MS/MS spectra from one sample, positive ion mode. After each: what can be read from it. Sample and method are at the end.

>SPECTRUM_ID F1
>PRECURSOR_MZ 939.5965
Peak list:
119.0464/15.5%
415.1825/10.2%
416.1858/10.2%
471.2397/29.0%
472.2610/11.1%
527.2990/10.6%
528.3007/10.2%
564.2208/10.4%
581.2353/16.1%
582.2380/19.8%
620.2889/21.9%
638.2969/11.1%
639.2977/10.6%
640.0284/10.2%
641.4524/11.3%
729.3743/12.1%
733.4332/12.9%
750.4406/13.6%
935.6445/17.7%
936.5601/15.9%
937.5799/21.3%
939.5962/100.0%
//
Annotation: Best ion formula, uncertain: C56H84NaO10+. Another ion of the same compound would help confirm this. RT = 10.1 min

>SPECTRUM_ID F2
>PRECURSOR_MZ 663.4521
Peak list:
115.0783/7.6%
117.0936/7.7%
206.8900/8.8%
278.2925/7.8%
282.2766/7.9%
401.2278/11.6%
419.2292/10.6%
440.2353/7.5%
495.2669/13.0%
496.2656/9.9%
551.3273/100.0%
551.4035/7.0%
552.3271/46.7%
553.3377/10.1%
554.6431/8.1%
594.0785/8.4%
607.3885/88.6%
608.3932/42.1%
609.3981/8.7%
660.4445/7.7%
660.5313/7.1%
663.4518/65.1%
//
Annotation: Tentatively Tris(2,4-di-tert-butylphenyl)phosphate, CC(C)(C)c1ccc(OP(=O)(Oc2ccc(C(C)(C)C)cc2C(C)(C)C)Oc2ccc(C(C)(C)C)cc2C(C)(C)C)c(C(C)(C)C)c1 or a related isomer (C42H63O4P, [M+H]+). A better scan would help confirm this. RT = 9.9 min.
Candidates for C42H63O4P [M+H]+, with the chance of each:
- Tris(2,4-di-tert-butylphenyl)phosphate, CC(C)(C)c1ccc(OP(=O)(Oc2ccc(C(C)(C)C)cc2C(C)(C)C)Oc2ccc(C(C)(C)C)cc2C(C)(C)C)c(C(C)(C)C)c1, p=0.38
- tris(2,6-ditert-butylphenyl) phosphate, CC(C)(C)c1cccc(C(C)(C)C)c1OP(=O)(Oc1c(C(C)(C)C)cccc1C(C)(C)C)Oc1c(C(C)(C)C)cccc1C(C)(C)C, p=0.06
- none of these, p=0.56
Peak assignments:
- 663.4518 precursor
- 607.3885 C38H56O4P+
- 551.3273 C34H48O4P+
- 495.2669 C30H40O4P+

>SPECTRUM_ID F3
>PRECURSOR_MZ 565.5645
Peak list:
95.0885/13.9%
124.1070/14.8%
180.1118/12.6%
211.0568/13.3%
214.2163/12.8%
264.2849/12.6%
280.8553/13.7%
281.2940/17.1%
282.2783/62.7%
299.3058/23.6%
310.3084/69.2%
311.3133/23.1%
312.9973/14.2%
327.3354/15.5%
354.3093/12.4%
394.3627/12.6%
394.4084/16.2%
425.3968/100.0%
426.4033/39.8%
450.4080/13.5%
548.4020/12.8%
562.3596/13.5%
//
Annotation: Best ion formula, uncertain: C36H73N2O2+. A better scan would help confirm this. Much of the strong signal is not assigned to this ion. RT = 9.9 min

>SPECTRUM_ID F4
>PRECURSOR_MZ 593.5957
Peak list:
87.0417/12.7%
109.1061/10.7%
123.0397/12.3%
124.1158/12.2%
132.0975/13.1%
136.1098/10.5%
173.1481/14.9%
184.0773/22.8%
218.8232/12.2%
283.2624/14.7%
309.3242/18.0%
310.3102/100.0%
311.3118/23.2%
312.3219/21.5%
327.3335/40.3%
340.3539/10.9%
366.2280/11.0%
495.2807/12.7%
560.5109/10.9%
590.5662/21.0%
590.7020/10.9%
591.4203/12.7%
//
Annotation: Ion C38H77N2O2+, likely [M+H]+ of C38H76N2O2; structure open. Much of the strong signal is not assigned to this ion. RT = 10.0 min

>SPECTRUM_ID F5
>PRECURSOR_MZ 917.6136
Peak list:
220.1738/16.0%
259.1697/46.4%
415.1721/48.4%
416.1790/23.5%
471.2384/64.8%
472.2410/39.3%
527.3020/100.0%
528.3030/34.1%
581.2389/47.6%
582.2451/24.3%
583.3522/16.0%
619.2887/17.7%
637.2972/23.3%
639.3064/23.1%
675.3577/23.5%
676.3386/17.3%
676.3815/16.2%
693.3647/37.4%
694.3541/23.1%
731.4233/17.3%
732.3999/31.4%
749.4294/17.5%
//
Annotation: Tentatively CC(C)(C)c1cc(CCC(=O)OCC(CO)(COC(=O)CCc2cc(C(C)(C)C)c(O)c(C(C)(C)C)c2)COC(=O)CCc2cc(C(C)(C)C)c(O)c(C(C)(C)C)c2)cc(C(C)(C)C)c1O (C56H84O10, [M+H]+). A better scan would help confirm this. RT = 10.1 min.
Candidates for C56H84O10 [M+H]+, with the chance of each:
- CC(C)(C)c1cc(CCC(=O)OCC(CO)(COC(=O)CCc2cc(C(C)(C)C)c(O)c(C(C)(C)C)c2)COC(=O)CCc2cc(C(C)(C)C)c(O)c(C(C)(C)C)c2)cc(C(C)(C)C)c1O, p=0.68
- none of these, p=0.32
Peak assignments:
- 749.4294 C44H61O10+
- 693.3647 C40H53O10+
- 675.3577 C40H51O9+
- 637.2972 C36H45O10+
- 619.2887 C36H43O9+
- 583.3522 C31H51O10+
- 581.2389 C32H37O10+
- 527.3020 C31H43O7+
- 471.2384 C27H35O7+
- 259.1697 C17H23O2+

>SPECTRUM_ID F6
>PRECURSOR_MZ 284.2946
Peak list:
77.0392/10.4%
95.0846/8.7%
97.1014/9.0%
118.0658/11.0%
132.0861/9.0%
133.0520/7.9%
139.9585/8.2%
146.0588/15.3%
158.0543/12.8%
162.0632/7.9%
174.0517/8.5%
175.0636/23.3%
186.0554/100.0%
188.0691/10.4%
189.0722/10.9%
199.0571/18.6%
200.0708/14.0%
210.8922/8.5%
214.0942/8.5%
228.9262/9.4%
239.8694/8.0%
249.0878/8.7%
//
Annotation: Best ion formula, uncertain: C18H38NO+. Much of the strong signal is not assigned to this ion. RT = 9.9 min

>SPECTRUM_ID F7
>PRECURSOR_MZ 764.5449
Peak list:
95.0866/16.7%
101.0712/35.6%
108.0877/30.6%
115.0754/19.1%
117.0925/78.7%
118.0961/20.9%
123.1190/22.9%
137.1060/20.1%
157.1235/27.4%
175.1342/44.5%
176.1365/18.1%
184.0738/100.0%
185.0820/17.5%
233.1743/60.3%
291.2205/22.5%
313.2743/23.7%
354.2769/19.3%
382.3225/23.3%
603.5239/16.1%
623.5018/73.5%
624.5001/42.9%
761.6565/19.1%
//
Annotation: Best ion formula, uncertain: C40H79NO10P+. Class: Glycerophospholipids. RT = 9.9 min.
Peak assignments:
- 623.5018 C34H72O7P+
- 313.2743 C19H37O3+
- 233.1743 C12H25O4+
- 185.0820 C9H13O4+
- 184.0738 C5H15NO4P+
- 175.1342 C9H19O3+
- 157.1235 C9H17O2+
- 115.0754 C6H11O2+
- 95.0866 C7H11+

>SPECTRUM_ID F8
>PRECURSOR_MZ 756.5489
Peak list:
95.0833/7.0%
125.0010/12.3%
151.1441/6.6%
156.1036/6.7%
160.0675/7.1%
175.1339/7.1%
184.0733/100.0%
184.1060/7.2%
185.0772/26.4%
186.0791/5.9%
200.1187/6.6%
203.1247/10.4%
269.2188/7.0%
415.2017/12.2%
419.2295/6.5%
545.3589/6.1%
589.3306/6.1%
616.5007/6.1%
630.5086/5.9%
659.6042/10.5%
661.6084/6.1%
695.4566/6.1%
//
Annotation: Ion C42H79NO8P+, likely [M+H]+ of C42H78NO8P; structure open. Class: Glycerophospholipids. RT = 10.0 min.
Peak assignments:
- 630.5086 C39H68NO5+
- 545.3589 C29H54O7P+
- 415.2017 C24H32O4P+
- 184.0733 C5H15NO4P+
- 175.1339 C9H19O3+
- 125.0010 C2H6O4P+

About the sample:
MS platform: maXis
Study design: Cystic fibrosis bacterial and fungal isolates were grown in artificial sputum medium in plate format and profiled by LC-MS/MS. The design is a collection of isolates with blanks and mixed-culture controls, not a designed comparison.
Run type: blank
Data set: CF Strains ASM Media
